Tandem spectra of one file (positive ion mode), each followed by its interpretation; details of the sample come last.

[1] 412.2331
<peak mz="394.274" i="28"/>
<peak mz="377.161" i="5"/>
<peak mz="376.263" i="4"/>
<peak mz="359.148" i="3"/>
<peak mz="331.154" i="5"/> = C19H23O5+ (loss of C2H11NO2)
<peak mz="288.196" i="11"/>
<peak mz="270.185" i="41"/> = C18H24NO+
<peak mz="258.185" i="100"/> = C17H24NO+
<peak mz="257.177" i="4"/>
<peak mz="248.201" i="5"/> = C16H26NO+
<peak mz="189.091" i="11"/> = C12H13O2+
<peak mz="173.096" i="3"/>
<peak mz="163.075" i="7"/> = C10H11O2+
<peak mz="161.097" i="6"/> = C11H13O+
<peak mz="149.096" i="5"/> = C10H13O+
<peak mz="137.096" i="13"/> = C9H13O+
<peak mz="126.128" i="3"/>
<peak mz="110.097" i="38"/> = C7H12N+
<peak mz="95.086" i="3"/>
<peak mz="93.070" i="6"/> = C7H9+
<peak mz="74.097" i="68"/> = C4H12N+
<peak mz="69.070" i="5"/> = C5H9+
<peak mz="57.070" i="6"/> = C4H9+
Interpretation: Best ion formula, uncertain: C21H34NO7+. This scan alone may not settle the call. Confidence 0.79. Eluted at 5.2 min.

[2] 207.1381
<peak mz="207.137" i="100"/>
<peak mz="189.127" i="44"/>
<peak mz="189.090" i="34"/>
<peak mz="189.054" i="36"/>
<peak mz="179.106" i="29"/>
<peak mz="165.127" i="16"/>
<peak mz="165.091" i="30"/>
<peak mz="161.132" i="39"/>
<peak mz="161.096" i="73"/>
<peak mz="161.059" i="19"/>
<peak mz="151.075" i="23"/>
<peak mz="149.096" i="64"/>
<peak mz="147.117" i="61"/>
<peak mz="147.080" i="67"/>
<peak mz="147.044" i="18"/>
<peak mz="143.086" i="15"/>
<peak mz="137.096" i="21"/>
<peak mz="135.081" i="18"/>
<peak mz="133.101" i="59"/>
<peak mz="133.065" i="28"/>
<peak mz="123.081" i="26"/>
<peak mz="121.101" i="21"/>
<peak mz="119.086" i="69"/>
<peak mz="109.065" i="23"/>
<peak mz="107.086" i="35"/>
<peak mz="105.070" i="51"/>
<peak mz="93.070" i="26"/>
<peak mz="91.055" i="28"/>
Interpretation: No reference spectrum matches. Candidate ion formulas, none certain: C13H19O2+, score 0.91. Under C13H19O2+: assigned ions: 189.127 C13H17O+, 179.106 C11H15O2+, 165.091 C10H13O2+, 161.132 C12H17+, 161.096 C11H13O+, 151.075 C9H11O2+, 149.096 C10H13O+, 147.117 C11H15+, 147.080 C10H11O+, 143.086 C11H11+, 137.096 C9H13O+, 135.081 C9H11O+, 133.101 C10H13+, 133.065 C9H9O+, 123.081 C8H11O+, 121.101 C9H13+, 119.086 C9H11+, 109.065 C7H9O+, 107.086 C8H11+, 105.070 C8H9+, 93.070 C7H9+, 91.055 C7H7+. Mass differences fit H2O to 189.127, CH2O2 to 161.132, C2H6O to 161.096, C2H4O2 to 147.117. Eluted at 5.0 min.

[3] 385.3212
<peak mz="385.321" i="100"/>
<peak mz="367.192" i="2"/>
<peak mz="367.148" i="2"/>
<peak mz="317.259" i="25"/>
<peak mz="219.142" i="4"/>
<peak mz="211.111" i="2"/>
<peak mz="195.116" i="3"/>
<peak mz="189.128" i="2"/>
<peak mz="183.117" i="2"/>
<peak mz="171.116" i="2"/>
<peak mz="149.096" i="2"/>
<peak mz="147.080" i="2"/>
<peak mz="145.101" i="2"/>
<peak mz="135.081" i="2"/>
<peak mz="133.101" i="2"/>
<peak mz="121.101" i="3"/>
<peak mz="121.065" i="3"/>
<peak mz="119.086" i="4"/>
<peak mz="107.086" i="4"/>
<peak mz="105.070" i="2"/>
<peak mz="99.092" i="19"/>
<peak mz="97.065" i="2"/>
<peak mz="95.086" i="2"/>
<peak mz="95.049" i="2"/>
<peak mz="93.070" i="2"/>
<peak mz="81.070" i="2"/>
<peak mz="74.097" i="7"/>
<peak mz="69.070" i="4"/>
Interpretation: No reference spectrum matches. Formula: undetermined. Mass differences fit C5H8 to 317.259. By mass alone: 135.081 C9H11O+, 133.101 C10H13+, 121.101 C9H13+, 121.065 C8H9O+, 119.086 C9H11+, 107.086 C8H11+, 105.070 C8H9+, 99.092 C5H11N2+, 97.065 C6H9O+, 95.086 C7H11+, 95.049 C6H7O+, 93.070 C7H9+, 81.070 C6H9+, 74.097 C4H12N+, 69.070 C5H9+. Eluted at 6.9 min.

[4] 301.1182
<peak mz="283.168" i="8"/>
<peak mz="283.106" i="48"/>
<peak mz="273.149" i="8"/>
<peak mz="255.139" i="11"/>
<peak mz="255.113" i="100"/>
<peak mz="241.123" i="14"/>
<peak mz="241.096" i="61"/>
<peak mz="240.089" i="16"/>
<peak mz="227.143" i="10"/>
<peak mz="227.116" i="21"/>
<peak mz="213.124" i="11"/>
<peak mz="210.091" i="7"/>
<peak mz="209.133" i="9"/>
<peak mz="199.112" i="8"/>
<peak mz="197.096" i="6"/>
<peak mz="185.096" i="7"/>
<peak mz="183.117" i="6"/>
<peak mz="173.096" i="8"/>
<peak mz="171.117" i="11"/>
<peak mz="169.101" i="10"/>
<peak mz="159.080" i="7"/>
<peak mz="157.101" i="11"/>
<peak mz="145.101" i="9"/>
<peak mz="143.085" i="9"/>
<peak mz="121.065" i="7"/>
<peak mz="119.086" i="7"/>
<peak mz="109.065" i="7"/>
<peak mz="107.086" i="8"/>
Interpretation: Likely formula C16H16N2O4 ([M+H]+, ion C16H17N2O4+). Eluted at 5.4 min.

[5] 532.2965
<peak mz="274.130" i="4"/>
<peak mz="163.075" i="4"/>
<peak mz="161.081" i="8"/> = C7H13O4+
<peak mz="149.096" i="4"/>
<peak mz="121.065" i="4"/>
<peak mz="117.055" i="100"/> = C5H9O3+
<peak mz="89.060" i="10"/> = C4H9O2+
<peak mz="74.097" i="57"/>
<peak mz="59.050" i="35"/> = C3H7O+
<peak mz="57.071" i="6"/> = C4H9+
Interpretation: Best ion formula, uncertain: C22H46NO13+. Class: Carboxylic acids and derivatives. Confidence 0.76. Eluted at 4.9 min.

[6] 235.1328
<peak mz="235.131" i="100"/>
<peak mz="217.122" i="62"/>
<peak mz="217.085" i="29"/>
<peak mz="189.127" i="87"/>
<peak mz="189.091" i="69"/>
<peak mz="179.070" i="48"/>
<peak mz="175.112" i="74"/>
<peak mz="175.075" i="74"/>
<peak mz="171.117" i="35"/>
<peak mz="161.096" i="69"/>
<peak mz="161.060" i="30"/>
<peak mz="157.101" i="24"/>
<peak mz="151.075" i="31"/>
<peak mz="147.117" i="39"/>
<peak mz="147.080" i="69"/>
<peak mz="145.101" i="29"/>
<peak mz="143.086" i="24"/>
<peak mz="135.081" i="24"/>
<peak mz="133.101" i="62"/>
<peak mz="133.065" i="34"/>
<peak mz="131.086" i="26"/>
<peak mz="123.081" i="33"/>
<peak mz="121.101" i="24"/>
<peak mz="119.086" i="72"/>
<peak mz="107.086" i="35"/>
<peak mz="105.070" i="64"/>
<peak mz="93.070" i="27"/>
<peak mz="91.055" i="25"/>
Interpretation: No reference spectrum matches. Formula: undetermined. Mass differences fit CH2O2 to 189.127, C2H6O to 189.091, C4H8 to 179.070, C2H4O2 to 175.112. By mass alone: 171.117 C13H15+, 147.117 C11H15+, 147.080 C10H11O+, 145.101 C11H13+, 143.086 C11H11+, 135.081 C9H11O+, 133.101 C10H13+, 131.086 C10H11+, 123.081 C8H11O+, 121.101 C9H13+, 119.086 C9H11+, 107.086 C8H11+, 105.070 C8H9+, 93.070 C7H9+, 91.055 C7H7+. Eluted at 4.6 min.

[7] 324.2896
<peak mz="324.290" i="100"/> = C20H38NO2+ precursor
<peak mz="306.279" i="55"/>
<peak mz="288.269" i="5"/> = C20H34N+ (loss of 2 H2O)
<peak mz="238.216" i="39"/> = C15H28NO+ (loss of C5H10O)
<peak mz="221.190" i="12"/> = C15H25O+
<peak mz="220.207" i="13"/> = C15H26N+
<peak mz="203.179" i="8"/>
<peak mz="191.179" i="10"/> = C14H23+
<peak mz="177.164" i="3"/> = C13H21+
<peak mz="163.148" i="3"/> = C12H19+
<peak mz="161.132" i="3"/> = C12H17+
<peak mz="147.117" i="6"/> = C11H15+
<peak mz="135.117" i="3"/> = C10H15+
<peak mz="133.101" i="6"/> = C10H13+
<peak mz="123.117" i="20"/> = C9H15+
<peak mz="121.102" i="6"/> = C9H13+
<peak mz="119.086" i="6"/> = C9H11+
<peak mz="109.101" i="7"/> = C8H13+
<peak mz="107.086" i="5"/> = C8H11+
<peak mz="98.097" i="35"/> = C6H12N+
<peak mz="96.081" i="5"/> = C6H10N+
<peak mz="95.086" i="8"/> = C7H11+
<peak mz="93.071" i="3"/> = C7H9+
<peak mz="86.097" i="3"/> = C5H12N+
<peak mz="81.070" i="4"/> = C6H9+
<peak mz="74.097" i="8"/> = C4H12N+
<peak mz="69.071" i="41"/> = C5H9+
<peak mz="55.055" i="4"/> = C4H7+
Interpretation: Likely formula C20H37NO2 ([M+H]+, ion C20H38NO2+). Confidence 0.84. Eluted at 6.0 min.

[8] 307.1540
<peak mz="307.154" i="100"/> = C17H23O5+ precursor
<peak mz="289.144" i="48"/> = C17H21O4+ (loss of H2O)
<peak mz="261.149" i="40"/> = C16H21O3+ (loss of CH2O2)
<peak mz="261.113" i="30"/> = C15H17O4+ (loss of C2H6O)
<peak mz="247.134" i="33"/> = C15H19O3+ (loss of C2H4O2)
<peak mz="243.138" i="58"/> = C16H19O2+ (loss of CH2O2 + H2O)
<peak mz="243.106" i="30"/>
<peak mz="229.122" i="38"/>
<peak mz="215.143" i="32"/> = C15H19O+ (loss of C2H4O4)
<peak mz="215.107" i="43"/> = C14H15O2+ (loss of C3H8O3)
<peak mz="205.085" i="28"/>
<peak mz="201.127" i="43"/> = C14H17O+
<peak mz="201.091" i="57"/> = C13H13O2+
<peak mz="187.112" i="54"/> = C13H15O+
<peak mz="187.076" i="30"/> = C12H11O2+
<peak mz="175.112" i="28"/> = C12H15O+
<peak mz="173.133" i="28"/> = C13H17+
<peak mz="173.096" i="50"/> = C12H13O+
<peak mz="161.096" i="35"/> = C11H13O+
<peak mz="159.117" i="38"/> = C12H15+
<peak mz="159.081" i="43"/> = C11H11O+
<peak mz="157.101" i="34"/> = C12H13+
<peak mz="145.101" i="42"/> = C11H13+
<peak mz="135.080" i="27"/> = C9H11O+
<peak mz="131.086" i="34"/> = C10H11+
<peak mz="119.086" i="40"/> = C9H11+
<peak mz="109.065" i="29"/> = C7H9O+
<peak mz="107.086" i="36"/> = C8H11+
Interpretation: Likely formula C17H22O5 ([M+H]+, ion C17H23O5+). Confidence 0.76. Eluted at 5.0 min.

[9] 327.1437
<peak mz="263.125" i="94"/>
<peak mz="245.119" i="83"/>
<peak mz="231.100" i="86"/>
<peak mz="217.122" i="73"/> = C14H17O2+
<peak mz="203.105" i="100"/>
<peak mz="189.091" i="89"/> = C12H13O2+
<peak mz="175.112" i="91"/> = C12H15O+
<peak mz="175.075" i="84"/> = C11H11O2+
<peak mz="173.096" i="71"/> = C12H13O+
<peak mz="171.117" i="67"/> = C13H15+
<peak mz="163.075" i="73"/> = C10H11O2+
<peak mz="161.096" i="100"/> = C11H13O+
<peak mz="159.081" i="69"/> = C11H11O+
<peak mz="157.101" i="78"/> = C12H13+
<peak mz="147.081" i="82"/> = C10H11O+
<peak mz="145.101" i="72"/> = C11H13+
<peak mz="143.085" i="77"/> = C11H11+
<peak mz="133.102" i="88"/> = C10H13+
<peak mz="123.081" i="90"/> = C8H11O+
<peak mz="119.086" i="69"/> = C9H11+
<peak mz="109.065" i="84"/> = C7H9O+
<peak mz="107.086" i="87"/> = C8H11+
<peak mz="105.070" i="67"/> = C8H9+
<peak mz="95.086" i="73"/> = C7H11+
<peak mz="93.070" i="72"/> = C7H9+
<peak mz="83.050" i="75"/> = C5H7O+
<peak mz="74.097" i="77"/>
<peak mz="69.034" i="65"/> = C4H5O+
Interpretation: Likely formula C16H22O7 ([M+H]+, ion C16H23O7+). Confidence 0.74. Eluted at 4.4 min.

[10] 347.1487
<peak mz="347.148" i="100"/> = C19H23O6+ precursor
<peak mz="329.138" i="51"/>
<peak mz="301.143" i="85"/>
<peak mz="283.133" i="52"/>
<peak mz="259.133" i="29"/>
<peak mz="255.138" i="51"/> = C17H19O2+ (loss of C2H4O4)
<peak mz="241.122" i="48"/> = C16H17O2+
<peak mz="227.144" i="32"/> = C16H19O+
<peak mz="227.106" i="32"/>
<peak mz="213.127" i="39"/>
<peak mz="213.090" i="35"/>
<peak mz="199.112" i="41"/> = C14H15O+
<peak mz="195.117" i="31"/> = C15H15+
<peak mz="187.112" i="31"/> = C13H15O+
<peak mz="185.133" i="36"/> = C14H17+
<peak mz="185.096" i="46"/> = C13H13O+
<peak mz="183.117" i="36"/> = C14H15+
<peak mz="173.096" i="36"/> = C12H13O+
<peak mz="171.117" i="39"/> = C13H15+
<peak mz="159.117" i="37"/> = C12H15+
<peak mz="157.101" i="47"/> = C12H13+
<peak mz="147.080" i="30"/>
<peak mz="143.085" i="31"/> = C11H11+
<peak mz="135.080" i="31"/> = C9H11O+
<peak mz="119.086" i="29"/> = C9H11+
<peak mz="109.065" i="30"/> = C7H9O+
<peak mz="107.086" i="31"/> = C8H11+
<peak mz="83.050" i="29"/> = C5H7O+
Interpretation: Likely formula C19H22O6 ([M+H]+, ion C19H23O6+). Confidence 0.87. Eluted at 4.9 min.

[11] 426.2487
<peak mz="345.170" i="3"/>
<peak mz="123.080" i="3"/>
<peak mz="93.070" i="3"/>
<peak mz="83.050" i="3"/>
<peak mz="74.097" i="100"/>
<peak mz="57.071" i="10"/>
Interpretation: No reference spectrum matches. Candidate ion formulas, none certain: C22H36NO7+, score 0.60. By mass alone: 74.097 C4H12N+. Eluted at 5.4 min.

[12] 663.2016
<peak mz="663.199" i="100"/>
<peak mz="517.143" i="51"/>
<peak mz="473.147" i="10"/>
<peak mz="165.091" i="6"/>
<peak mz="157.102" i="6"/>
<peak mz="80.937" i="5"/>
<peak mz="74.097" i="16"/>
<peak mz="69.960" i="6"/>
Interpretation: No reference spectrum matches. Formula: undetermined. By mass alone: 165.091 C10H13O2+, 157.102 C12H13+, 74.097 C4H12N+. Eluted at 6.8 min.

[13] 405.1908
<peak mz="405.194" i="91"/> = C22H29O7+ precursor
<peak mz="387.180" i="46"/> = C22H27O6+ (loss of H2O)
<peak mz="337.285" i="38"/>
<peak mz="299.163" i="40"/>
<peak mz="253.122" i="35"/>
<peak mz="227.141" i="30"/>
<peak mz="225.128" i="32"/> = C16H17O+
<peak mz="195.117" i="34"/> = C15H15+
<peak mz="189.091" i="30"/> = C12H13O2+
<peak mz="185.096" i="35"/> = C13H13O+
<peak mz="173.096" i="42"/> = C12H13O+
<peak mz="163.075" i="30"/> = C10H11O2+
<peak mz="161.096" i="33"/> = C11H13O+
<peak mz="159.116" i="31"/> = C12H15+
<peak mz="157.101" i="34"/> = C12H13+
<peak mz="135.080" i="34"/> = C9H11O+
<peak mz="133.101" i="41"/> = C10H13+
<peak mz="131.086" i="38"/> = C10H11+
<peak mz="119.085" i="45"/> = C9H11+
<peak mz="111.081" i="31"/> = C7H11O+
<peak mz="109.065" i="39"/> = C7H9O+
<peak mz="107.086" i="44"/> = C8H11+
<peak mz="95.086" i="43"/> = C7H11+
<peak mz="95.049" i="31"/> = C6H7O+
<peak mz="83.050" i="45"/> = C5H7O+
<peak mz="81.070" i="46"/> = C6H9+
<peak mz="74.097" i="100"/>
<peak mz="69.070" i="41"/> = C5H9+
Interpretation: Likely formula C22H28O7 ([M+H]+, ion C22H29O7+). Confidence 0.92. Eluted at 6.9 min.

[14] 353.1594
<peak mz="353.164" i="39"/> = C18H25O7+ precursor
<peak mz="335.149" i="23"/> = C18H23O6+ (loss of H2O)
<peak mz="317.139" i="26"/> = C18H21O5+ (loss of 2 H2O)
<peak mz="289.144" i="31"/> = C17H21O4+ (loss of CH2O2 + H2O)
<peak mz="271.133" i="32"/> = C17H19O3+ (loss of CH6O4)
<peak mz="243.139" i="32"/> = C16H19O2+
<peak mz="229.122" i="42"/> = C15H17O2+
<peak mz="215.107" i="37"/> = C14H15O2+
<peak mz="201.127" i="22"/> = C14H17O+
<peak mz="201.092" i="29"/> = C13H13O2+
<peak mz="189.091" i="22"/> = C12H13O2+
<peak mz="187.112" i="28"/> = C13H15O+
<peak mz="175.112" i="25"/> = C12H15O+
<peak mz="173.096" i="32"/> = C12H13O+
<peak mz="171.117" i="27"/> = C13H15+
<peak mz="163.075" i="25"/> = C10H11O2+
<peak mz="161.096" i="33"/> = C11H13O+
<peak mz="159.117" i="29"/> = C12H15+
<peak mz="159.081" i="23"/> = C11H11O+
<peak mz="157.101" i="24"/> = C12H13+
<peak mz="145.101" i="26"/> = C11H13+
<peak mz="119.086" i="29"/> = C9H11+
<peak mz="109.065" i="32"/> = C7H9O+
<peak mz="107.085" i="27"/> = C8H11+
<peak mz="105.071" i="31"/> = C8H9+
<peak mz="83.050" i="28"/> = C5H7O+
<peak mz="74.097" i="39"/>
<peak mz="59.050" i="100"/> = C3H7O+
Interpretation: Likely formula C18H24O7 ([M+H]+, ion C18H25O7+). Confidence 0.88. Eluted at 4.8 min.

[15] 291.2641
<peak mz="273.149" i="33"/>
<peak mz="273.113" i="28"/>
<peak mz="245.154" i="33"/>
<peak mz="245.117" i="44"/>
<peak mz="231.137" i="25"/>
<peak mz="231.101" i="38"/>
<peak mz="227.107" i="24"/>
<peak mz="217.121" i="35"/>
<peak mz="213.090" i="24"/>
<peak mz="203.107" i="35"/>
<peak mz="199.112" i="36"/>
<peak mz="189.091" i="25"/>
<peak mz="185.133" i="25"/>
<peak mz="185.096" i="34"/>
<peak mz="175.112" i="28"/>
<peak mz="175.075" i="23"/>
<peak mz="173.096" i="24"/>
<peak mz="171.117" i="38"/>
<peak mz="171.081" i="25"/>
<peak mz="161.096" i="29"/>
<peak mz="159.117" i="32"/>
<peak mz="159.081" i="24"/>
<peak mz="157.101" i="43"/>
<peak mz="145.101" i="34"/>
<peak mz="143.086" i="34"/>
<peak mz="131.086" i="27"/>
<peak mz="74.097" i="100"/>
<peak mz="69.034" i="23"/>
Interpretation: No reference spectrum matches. Formula: undetermined. By mass alone: 74.097 C4H12N+, 69.034 C4H5O+. Eluted at 5.0 min.

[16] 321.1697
<peak mz="321.170" i="100"/> = C18H25O5+ precursor
<peak mz="303.159" i="47"/>
<peak mz="275.164" i="38"/>
<peak mz="275.128" i="47"/> = C16H19O4+ (loss of C2H6O)
<peak mz="261.149" i="29"/> = C16H21O3+ (loss of C2H4O2)
<peak mz="257.152" i="33"/>
<peak mz="257.117" i="31"/> = C16H17O3+ (loss of C2H8O2)
<peak mz="243.101" i="36"/> = C15H15O3+ (loss of C3H10O2)
<peak mz="229.122" i="49"/>
<peak mz="215.107" i="45"/> = C14H15O2+
<peak mz="201.127" i="37"/>
<peak mz="201.091" i="36"/> = C13H13O2+
<peak mz="187.112" i="50"/> = C13H15O+
<peak mz="173.133" i="31"/> = C13H17+
<peak mz="173.096" i="45"/> = C12H13O+
<peak mz="171.117" i="36"/> = C13H15+
<peak mz="161.096" i="29"/> = C11H13O+
<peak mz="159.116" i="40"/> = C12H15+
<peak mz="159.080" i="33"/> = C11H11O+
<peak mz="157.101" i="33"/> = C12H13+
<peak mz="147.081" i="29"/> = C10H11O+
<peak mz="145.101" i="40"/> = C11H13+
<peak mz="133.102" i="31"/> = C10H13+
<peak mz="131.086" i="32"/> = C10H11+
<peak mz="121.065" i="43"/> = C8H9O+
<peak mz="119.086" i="46"/> = C9H11+
<peak mz="109.065" i="29"/> = C7H9O+
<peak mz="81.070" i="29"/> = C6H9+
Interpretation: Likely formula C18H24O5 ([M+H]+, ion C18H25O5+). Confidence 0.72. Eluted at 5.1 min.

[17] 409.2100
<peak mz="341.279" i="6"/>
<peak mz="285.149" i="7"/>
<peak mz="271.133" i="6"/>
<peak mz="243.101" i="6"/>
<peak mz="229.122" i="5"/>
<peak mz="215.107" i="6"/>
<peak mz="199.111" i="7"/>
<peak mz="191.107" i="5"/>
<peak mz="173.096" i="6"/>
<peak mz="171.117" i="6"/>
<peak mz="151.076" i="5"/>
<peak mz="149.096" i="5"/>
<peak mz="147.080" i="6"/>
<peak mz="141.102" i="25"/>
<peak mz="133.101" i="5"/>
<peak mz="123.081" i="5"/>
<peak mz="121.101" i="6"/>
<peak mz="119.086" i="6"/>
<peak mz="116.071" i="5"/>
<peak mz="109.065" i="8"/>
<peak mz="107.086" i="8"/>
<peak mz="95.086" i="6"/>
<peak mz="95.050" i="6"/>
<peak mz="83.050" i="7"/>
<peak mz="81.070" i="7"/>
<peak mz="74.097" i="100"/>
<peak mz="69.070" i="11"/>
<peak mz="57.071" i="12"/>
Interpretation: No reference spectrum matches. Formula: undetermined. By mass alone: 171.117 C13H15+, 149.096 C10H13O+, 147.080 C10H11O+, 141.102 C7H13N2O+, 133.101 C10H13+, 123.081 C8H11O+, 121.101 C9H13+, 119.086 C9H11+, 109.065 C7H9O+, 107.086 C8H11+, 95.086 C7H11+, 95.050 C6H7O+, 83.050 C5H7O+, 81.070 C6H9+, 74.097 C4H12N+, 69.070 C5H9+. Eluted at 5.8 min.

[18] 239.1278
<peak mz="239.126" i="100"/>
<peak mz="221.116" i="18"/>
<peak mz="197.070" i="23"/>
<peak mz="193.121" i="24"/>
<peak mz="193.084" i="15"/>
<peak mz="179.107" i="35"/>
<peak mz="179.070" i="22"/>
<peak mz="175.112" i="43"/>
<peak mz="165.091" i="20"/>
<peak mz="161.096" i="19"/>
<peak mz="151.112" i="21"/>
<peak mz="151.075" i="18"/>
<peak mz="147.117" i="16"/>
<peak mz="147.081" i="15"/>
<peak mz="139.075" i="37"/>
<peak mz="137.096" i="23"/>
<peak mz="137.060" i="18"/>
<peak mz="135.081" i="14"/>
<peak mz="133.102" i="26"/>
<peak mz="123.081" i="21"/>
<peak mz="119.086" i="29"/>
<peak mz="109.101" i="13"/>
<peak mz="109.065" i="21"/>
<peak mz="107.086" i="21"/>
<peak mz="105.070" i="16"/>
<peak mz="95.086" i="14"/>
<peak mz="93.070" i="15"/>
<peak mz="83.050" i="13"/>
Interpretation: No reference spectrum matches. Formula: undetermined. Mass differences fit C2H4O2 to 179.107, CH2O2 + H2O to 175.112, C5H8O4 to 107.086, C6H10O4 to 93.070. By mass alone: 151.112 C10H15O+, 137.096 C9H13O+, 135.081 C9H11O+, 133.102 C10H13+, 123.081 C8H11O+, 119.086 C9H11+, 109.101 C8H13+, 109.065 C7H9O+, 107.086 C8H11+, 105.070 C8H9+, 95.086 C7H11+, 93.070 C7H9+, 83.050 C5H7O+. Eluted at 4.8 min.

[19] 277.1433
<peak mz="277.144" i="86"/> = C16H21O4+ precursor
<peak mz="259.133" i="71"/> = C16H19O3+ (loss of H2O)
<peak mz="231.137" i="100"/>
<peak mz="231.100" i="60"/>
<peak mz="217.122" i="97"/> = C14H17O2+ (loss of C2H4O2)
<peak mz="217.085" i="52"/>
<peak mz="213.128" i="48"/> = C15H17O+ (loss of CH2O2 + H2O)
<peak mz="213.092" i="37"/> = C14H13O2+ (loss of C2H8O2)
<peak mz="203.106" i="70"/> = C13H15O2+ (loss of C3H6O2)
<peak mz="199.112" i="41"/> = C14H15O+ (loss of C2H6O3)
<peak mz="189.127" i="51"/> = C13H17O+ (loss of C3H4O3)
<peak mz="189.091" i="58"/> = C12H13O2+ (loss of C4H8O2)
<peak mz="185.132" i="41"/> = C14H17+ (loss of C2H4O4)
<peak mz="185.096" i="44"/> = C13H13O+ (loss of C3H8O3)
<peak mz="175.111" i="51"/>
<peak mz="175.076" i="56"/> = C11H11O2+
<peak mz="171.117" i="67"/> = C13H15+
<peak mz="171.081" i="41"/> = C12H11O+
<peak mz="161.097" i="58"/> = C11H13O+
<peak mz="159.117" i="42"/> = C12H15+
<peak mz="157.101" i="62"/> = C12H13+
<peak mz="147.080" i="43"/> = C10H11O+
<peak mz="145.101" i="54"/> = C11H13+
<peak mz="143.085" i="46"/> = C11H11+
<peak mz="131.086" i="37"/> = C10H11+
<peak mz="119.086" i="52"/> = C9H11+
<peak mz="109.065" i="39"/> = C7H9O+
<peak mz="105.070" i="37"/> = C8H9+
Interpretation: The ion is C16H21O4+. Confidence 1.00. Eluted at 5.1 min.

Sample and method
Source given for the study: environmental samples
Acquired on: Q Exactive HF
Preparation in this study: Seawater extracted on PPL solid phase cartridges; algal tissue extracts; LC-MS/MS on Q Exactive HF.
Water position: Mid_water
Material: seawater dissolved organic matter
Setting: kelp forest site 2
Extract: PPL solid phase extraction
Data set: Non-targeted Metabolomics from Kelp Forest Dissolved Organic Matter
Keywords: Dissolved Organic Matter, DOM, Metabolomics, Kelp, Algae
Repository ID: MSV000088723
